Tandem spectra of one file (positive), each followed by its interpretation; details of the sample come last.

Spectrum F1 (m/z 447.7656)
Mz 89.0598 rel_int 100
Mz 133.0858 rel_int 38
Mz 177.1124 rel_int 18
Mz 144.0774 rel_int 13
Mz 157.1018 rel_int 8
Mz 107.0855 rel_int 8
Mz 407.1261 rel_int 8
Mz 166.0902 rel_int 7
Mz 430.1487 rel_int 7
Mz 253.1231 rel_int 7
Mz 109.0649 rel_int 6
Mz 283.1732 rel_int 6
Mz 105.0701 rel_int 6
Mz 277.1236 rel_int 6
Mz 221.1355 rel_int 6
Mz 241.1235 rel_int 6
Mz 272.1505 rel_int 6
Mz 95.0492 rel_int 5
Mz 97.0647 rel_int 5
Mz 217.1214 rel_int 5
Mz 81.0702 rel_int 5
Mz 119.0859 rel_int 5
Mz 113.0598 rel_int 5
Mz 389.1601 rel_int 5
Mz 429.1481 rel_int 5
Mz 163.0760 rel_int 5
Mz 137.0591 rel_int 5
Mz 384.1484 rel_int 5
Fragments with one fitting formula: 133.0858 C6H13O3+, 119.0859 C9H11+, 113.0598 C6H9O2+, 109.0649 C7H9O+, 107.0855 C8H11+, 105.0701 C8H9+, 97.0647 C6H9O+, 95.0492 C6H7O+, 89.0598 C4H9O2+, 81.0702 C6H9+. Possible markers: 133.0858 (polyethylene glycol unit), 89.0598 (polyethylene glycol unit). Formula: undetermined. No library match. It comes off at 5.4 min.

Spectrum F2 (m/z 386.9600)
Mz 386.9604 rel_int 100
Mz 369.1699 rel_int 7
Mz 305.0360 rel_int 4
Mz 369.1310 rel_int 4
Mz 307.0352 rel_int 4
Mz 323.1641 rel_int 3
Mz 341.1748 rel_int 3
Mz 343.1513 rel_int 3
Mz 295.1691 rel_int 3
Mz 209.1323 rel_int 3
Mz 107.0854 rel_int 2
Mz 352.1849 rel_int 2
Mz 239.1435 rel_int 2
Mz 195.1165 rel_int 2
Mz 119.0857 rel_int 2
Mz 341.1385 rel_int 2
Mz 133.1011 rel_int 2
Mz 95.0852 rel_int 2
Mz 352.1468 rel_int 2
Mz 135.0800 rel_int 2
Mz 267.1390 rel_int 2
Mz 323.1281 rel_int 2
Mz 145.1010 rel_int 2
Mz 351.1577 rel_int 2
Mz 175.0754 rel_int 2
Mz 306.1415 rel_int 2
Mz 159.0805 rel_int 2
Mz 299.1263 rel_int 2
Fragments with one fitting formula: 145.1010 C11H13+, 133.1011 C10H13+, 119.0857 C9H11+, 107.0854 C8H11+, 95.0852 C7H11+. Formula: undetermined. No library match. It comes off at 6.3 min.

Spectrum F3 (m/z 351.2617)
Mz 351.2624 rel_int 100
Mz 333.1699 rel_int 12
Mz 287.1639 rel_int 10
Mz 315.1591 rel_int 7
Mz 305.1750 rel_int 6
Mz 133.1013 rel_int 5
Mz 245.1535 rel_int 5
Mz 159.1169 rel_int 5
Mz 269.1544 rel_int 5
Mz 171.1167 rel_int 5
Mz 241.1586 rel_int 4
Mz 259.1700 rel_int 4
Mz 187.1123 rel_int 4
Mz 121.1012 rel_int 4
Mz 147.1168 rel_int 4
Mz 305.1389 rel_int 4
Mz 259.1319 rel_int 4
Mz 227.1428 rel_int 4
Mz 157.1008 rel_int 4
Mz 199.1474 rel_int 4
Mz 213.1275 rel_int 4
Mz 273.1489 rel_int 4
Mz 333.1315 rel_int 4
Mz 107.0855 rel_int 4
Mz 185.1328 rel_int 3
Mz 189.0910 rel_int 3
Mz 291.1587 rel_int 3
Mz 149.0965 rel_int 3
Fragments with one fitting formula: 149.0965 C10H13O+, 147.1168 C11H15+, 133.1013 C10H13+, 121.1012 C9H13+, 107.0855 C8H11+. Formula: undetermined. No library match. It comes off at 6.9 min.

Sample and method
Source given for the study: environmental samples
MS platform: Q Exactive
Run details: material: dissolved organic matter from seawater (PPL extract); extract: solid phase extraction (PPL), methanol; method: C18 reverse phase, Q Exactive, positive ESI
Project: Lab ETNP 2017 and 2018
